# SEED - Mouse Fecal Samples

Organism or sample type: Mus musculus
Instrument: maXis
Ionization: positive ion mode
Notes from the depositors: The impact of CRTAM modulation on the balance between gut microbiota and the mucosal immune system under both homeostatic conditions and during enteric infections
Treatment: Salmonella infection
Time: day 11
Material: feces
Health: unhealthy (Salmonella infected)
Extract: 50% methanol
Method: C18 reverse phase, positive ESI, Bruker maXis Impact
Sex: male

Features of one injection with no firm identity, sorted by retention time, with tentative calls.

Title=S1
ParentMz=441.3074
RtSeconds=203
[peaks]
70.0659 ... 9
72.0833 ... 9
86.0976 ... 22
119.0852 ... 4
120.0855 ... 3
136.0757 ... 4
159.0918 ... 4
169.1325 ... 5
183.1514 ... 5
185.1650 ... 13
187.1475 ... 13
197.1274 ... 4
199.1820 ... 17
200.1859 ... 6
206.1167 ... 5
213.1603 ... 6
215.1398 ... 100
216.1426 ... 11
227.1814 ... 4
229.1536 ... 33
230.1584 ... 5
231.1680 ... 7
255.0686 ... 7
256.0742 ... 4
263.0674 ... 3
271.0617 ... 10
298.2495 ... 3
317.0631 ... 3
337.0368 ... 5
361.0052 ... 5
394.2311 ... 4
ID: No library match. No confident formula. By mass alone: 86.0976 C5H12N+, 70.0659 C4H8N+.

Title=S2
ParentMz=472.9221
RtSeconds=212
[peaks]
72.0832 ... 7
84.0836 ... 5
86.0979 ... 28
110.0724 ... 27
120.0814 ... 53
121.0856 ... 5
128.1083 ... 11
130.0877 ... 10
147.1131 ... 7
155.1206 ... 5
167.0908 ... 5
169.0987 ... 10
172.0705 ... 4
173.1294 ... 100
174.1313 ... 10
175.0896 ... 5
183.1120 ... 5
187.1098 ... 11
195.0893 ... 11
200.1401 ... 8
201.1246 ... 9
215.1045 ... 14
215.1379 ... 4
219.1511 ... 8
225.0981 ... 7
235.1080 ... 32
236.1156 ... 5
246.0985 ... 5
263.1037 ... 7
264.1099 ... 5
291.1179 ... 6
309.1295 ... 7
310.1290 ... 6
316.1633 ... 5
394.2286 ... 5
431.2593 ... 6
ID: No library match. No confident formula. By mass alone: 147.1131 C6H15N2O2+, 130.0877 C6H12NO2+, 128.1083 C7H14NO+, 120.0814 C8H10N+, 86.0979 C5H12N+.

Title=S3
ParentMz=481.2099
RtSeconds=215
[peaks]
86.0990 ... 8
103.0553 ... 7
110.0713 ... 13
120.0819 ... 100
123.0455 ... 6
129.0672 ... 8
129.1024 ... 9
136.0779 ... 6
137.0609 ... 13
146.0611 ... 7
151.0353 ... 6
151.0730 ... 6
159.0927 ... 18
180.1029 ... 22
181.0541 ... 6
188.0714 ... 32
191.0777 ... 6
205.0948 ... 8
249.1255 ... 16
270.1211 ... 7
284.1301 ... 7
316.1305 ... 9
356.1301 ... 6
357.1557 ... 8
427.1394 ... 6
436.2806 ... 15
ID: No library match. No confident formula. By mass alone: 159.0927 C10H11N2+, 123.0455 C7H7O2+, 120.0819 C8H10N+, 110.0713 C5H8N3+, 103.0553 C8H7+.

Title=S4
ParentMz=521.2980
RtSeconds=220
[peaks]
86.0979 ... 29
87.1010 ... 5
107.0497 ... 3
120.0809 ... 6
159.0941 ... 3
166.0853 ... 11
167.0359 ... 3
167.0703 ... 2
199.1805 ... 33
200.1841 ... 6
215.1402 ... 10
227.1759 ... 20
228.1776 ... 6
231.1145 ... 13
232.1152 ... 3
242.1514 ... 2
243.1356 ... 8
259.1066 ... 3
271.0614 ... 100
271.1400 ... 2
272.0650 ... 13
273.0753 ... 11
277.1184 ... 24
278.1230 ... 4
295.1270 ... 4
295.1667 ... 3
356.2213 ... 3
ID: Ion C26H41N4O7+, likely [M+H]+ of C26H40N4O7; structure open. A better scan would help confirm this.
Peaks: 86.0979 = C5H12N+; 120.0809 = C8H10N+; 199.1805 = C11H23N2O+; 215.1402 = C10H19N2O3+; 227.1759 = C12H23N2O2+; 231.1145 = C13H15N2O2+; 243.1356 = C11H19N2O4+; 273.0753 = C13H11N3O4+•; 277.1184 = C14H17N2O4+
Chance of each structure for C26H40N4O7 [M+H]+: CCC(C)C(N)C(=O)NC(C(=O)NC(CCC(=O)O)C(=O)NC(Cc1ccccc1)C(=O)O)C(C)CC (in silico), p=0.09; CCC(C)C(N)C(=O)NC(CC(C)C)C(=O)NC(CCC(=O)O)C(=O)NC(Cc1ccccc1)C(=O)O (in silico), p=0.03; CCC(C)C(NC(=O)C(N)CC(C)C)C(=O)NC(CCC(=O)O)C(=O)NC(Cc1ccccc1)C(=O)O (in silico), p=0.03; something else, p=0.85

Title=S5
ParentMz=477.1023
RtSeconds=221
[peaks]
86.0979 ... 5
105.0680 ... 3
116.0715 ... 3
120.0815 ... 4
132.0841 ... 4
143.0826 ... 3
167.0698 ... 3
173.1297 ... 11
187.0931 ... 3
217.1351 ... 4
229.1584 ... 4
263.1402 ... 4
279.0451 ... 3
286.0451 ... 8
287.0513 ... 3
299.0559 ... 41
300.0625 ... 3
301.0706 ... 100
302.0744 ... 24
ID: Tentatively Diosmetin 7-glucuronide, COc1ccc(-c2cc(=O)c3c(O)cc(OC4OC(C(=O)O)C(O)C(O)C4O)cc3o2)cc1O or a related isomer (C22H20O12, [M+H]+).
Peaks: 299.0559 = C16H11O6+; 301.0706 = C16H13O6+

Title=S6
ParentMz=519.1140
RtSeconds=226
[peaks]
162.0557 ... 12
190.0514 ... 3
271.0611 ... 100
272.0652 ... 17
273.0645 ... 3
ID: Tentatively Malonylgenistin, O=C(O)CC(=O)OCC1OC(Oc2cc(O)c3c(=O)c(-c4ccc(O)cc4)coc3c2)C(O)C(O)C1O or a related isomer (C24H22O13, [M+H]+).
Peaks: 271.0611 = C15H11O5+
Chance of each structure: Malonylgenistin, O=C(O)CC(=O)OCC1OC(Oc2cc(O)c3c(=O)c(-c4ccc(O)cc4)coc3c2)C(O)C(O)C1O as [M+H]+, p=0.10; Pelargonidin 3-O-(6-O-malonyl-glucoside), O=C(O)CC(=O)OCC1OC(Oc2cc3c(O)cc(O)cc3[o+]c2-c2ccc(O)cc2)C(O)C(O)C1O as [M]+, p=0.05; something else, p=0.85

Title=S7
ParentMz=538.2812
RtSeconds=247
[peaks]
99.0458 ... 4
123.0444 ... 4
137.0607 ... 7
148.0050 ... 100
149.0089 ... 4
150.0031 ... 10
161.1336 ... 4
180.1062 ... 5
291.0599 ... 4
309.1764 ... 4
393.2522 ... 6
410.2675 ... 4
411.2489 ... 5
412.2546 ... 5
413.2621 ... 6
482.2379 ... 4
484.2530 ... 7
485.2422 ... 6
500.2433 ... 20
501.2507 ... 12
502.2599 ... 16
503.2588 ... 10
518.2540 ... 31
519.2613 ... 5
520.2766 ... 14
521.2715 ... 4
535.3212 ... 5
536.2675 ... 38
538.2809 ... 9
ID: Ion C26H45NNaO7S+, likely [M+Na]+ of C26H45NO7S; structure open.
Peaks: 123.0444 = C7H7O2+; 137.0607 = C8H9O2+; 148.0050 = C2H7NNaO3S+; 161.1336 = C12H17+; 180.1062 = C7H18NO2S+; 412.2546 = C22H38NO4S+; 520.2766 = C26H43NNaO6S+; 538.2809 = C26H45NNaO7S+ precursor
Chance of each structure for C26H45NO7S [M+Na]+: CC(CCC(=O)NCCS(=O)(=O)O)C1CCC2C3(O)CCC4CC(O)CCC4(C)C3CC(O)C12C, p=0.05; CC(CCC(=O)NCCS(=O)(=O)O)C1CCC2C3CC(O)C4CC(O)CCC4(C)C3CC(O)C12C, p=0.04; taurohyocholic acid, CC(CCC(=O)NCCS(=O)(=O)O)C1CCC2C3C(O)C(O)C4CC(O)CCC4(C)C3CCC12C, p=0.03; something else, p=0.88

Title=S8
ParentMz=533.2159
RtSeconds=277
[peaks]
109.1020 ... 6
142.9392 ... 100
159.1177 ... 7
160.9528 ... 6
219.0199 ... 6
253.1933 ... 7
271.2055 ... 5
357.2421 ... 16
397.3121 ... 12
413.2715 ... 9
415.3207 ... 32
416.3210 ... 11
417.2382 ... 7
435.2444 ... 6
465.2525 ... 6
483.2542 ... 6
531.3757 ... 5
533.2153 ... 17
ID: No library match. No confident formula. By mass alone: 159.1177 C12H15+, 109.1020 C8H13+.

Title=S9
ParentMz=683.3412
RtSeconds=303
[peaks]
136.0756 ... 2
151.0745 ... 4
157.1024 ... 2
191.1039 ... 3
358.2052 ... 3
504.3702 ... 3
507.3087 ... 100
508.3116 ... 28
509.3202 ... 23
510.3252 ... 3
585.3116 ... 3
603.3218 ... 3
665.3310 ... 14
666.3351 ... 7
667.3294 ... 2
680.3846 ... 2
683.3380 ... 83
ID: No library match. No confident formula. Mass differences fit H2O to 665.3310, C6H8O6 to 507.3087.

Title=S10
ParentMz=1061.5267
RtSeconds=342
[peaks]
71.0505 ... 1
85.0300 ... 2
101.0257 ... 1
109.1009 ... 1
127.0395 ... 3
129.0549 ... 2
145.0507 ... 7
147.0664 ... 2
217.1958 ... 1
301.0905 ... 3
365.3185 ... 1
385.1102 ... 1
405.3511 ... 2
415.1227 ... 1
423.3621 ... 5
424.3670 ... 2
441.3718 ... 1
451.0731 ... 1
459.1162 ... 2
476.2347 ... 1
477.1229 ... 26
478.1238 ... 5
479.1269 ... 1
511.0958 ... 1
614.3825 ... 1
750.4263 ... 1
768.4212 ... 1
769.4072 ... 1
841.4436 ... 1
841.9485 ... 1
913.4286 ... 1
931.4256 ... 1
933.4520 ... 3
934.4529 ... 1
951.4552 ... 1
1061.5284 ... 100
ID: Tentatively 3-Rha(1-2)Ara(1-2)GluA-22-DDMP Soyasaponenol B (NMR), CC1=C(O)C(=O)CC(OC2CC(C)(C)CC3C4=CCC5C6(C)CCC(OC7OC(C(=O)O)C(O)C(O)C7OC7OCC(O)C(O)C7OC7OC(C)C(O)C(O)C7O)C(C)(CO)C6CCC5(C)C4(C)CCC23C)O1 or a related isomer (C53H82O20, [M+Na]+).
Peaks: 127.0395 = C6H7O3+; 129.0549 = C6H9O3+; 145.0507 = C6H9O4+; 147.0664 = C6H11O4+; 217.1958 = C16H25+; 301.0905 = C11H18NaO8+; 415.1227 = C16H24NaO11+; 1061.5284 = C53H82NaO20+ precursor
Chance of each structure for C53H82O20 [M+Na]+: 3-Rha(1-2)Ara(1-2)GluA-22-DDMP Soyasaponenol B (NMR), CC1=C(O)C(=O)CC(OC2CC(C)(C)CC3C4=CCC5C6(C)CCC(OC7OC(C(=O)O)C(O)C(O)C7OC7OCC(O)C(O)C7OC7OC(C)C(O)C(O)C7O)C(C)(CO)C6CCC5(C)C4(C)CCC23C)O1, p=0.41; something else, p=0.59

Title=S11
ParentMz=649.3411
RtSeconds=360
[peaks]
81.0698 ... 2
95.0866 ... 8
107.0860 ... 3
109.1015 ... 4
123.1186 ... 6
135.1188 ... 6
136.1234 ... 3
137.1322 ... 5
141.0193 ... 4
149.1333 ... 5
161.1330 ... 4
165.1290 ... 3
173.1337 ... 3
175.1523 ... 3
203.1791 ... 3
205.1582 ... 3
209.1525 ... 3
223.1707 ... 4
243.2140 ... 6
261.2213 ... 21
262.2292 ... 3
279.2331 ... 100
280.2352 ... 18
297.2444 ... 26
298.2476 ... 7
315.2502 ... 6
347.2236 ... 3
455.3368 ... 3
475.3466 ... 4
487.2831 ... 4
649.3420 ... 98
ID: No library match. No confident formula. By mass alone: 149.1333 C11H17+, 95.0866 C7H11+.

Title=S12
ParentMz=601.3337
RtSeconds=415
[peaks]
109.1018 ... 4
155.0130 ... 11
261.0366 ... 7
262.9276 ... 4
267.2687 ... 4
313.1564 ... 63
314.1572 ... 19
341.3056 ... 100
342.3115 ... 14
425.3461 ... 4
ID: Likely the lipid LPI 18:0 (C27H53O12P, [M+H]+).
Peaks: 109.1018 = C8H13+; 267.2687 = C18H35O+; 313.1564 = C16H26O4P+; 341.3056 = C21H41O3+

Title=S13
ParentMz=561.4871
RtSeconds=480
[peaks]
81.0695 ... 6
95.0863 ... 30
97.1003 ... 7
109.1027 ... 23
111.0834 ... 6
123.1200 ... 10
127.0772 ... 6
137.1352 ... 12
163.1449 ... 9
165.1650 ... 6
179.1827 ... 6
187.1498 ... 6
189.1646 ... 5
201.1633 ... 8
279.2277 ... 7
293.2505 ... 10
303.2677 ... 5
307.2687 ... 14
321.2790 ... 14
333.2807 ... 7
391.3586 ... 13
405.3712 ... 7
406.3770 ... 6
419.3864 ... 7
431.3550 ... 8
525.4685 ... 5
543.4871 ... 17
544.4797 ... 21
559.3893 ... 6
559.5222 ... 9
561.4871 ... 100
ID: Tentative composition C36H65O4+.

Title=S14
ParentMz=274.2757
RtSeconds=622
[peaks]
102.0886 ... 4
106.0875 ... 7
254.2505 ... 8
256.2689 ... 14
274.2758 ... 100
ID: Ion C16H36NO2+, likely [M+H]+ of C16H35NO2; structure open.

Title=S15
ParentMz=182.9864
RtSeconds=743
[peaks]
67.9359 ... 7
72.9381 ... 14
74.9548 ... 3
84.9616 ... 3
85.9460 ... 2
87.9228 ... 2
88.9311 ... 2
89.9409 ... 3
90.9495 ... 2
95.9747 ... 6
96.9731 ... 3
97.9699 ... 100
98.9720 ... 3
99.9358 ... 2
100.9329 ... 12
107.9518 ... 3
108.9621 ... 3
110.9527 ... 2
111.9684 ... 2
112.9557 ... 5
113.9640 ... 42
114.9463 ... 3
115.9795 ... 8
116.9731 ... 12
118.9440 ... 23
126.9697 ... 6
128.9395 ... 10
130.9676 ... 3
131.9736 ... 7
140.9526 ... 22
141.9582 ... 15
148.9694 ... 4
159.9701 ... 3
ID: Reads as inorganic or metal-containing ion.
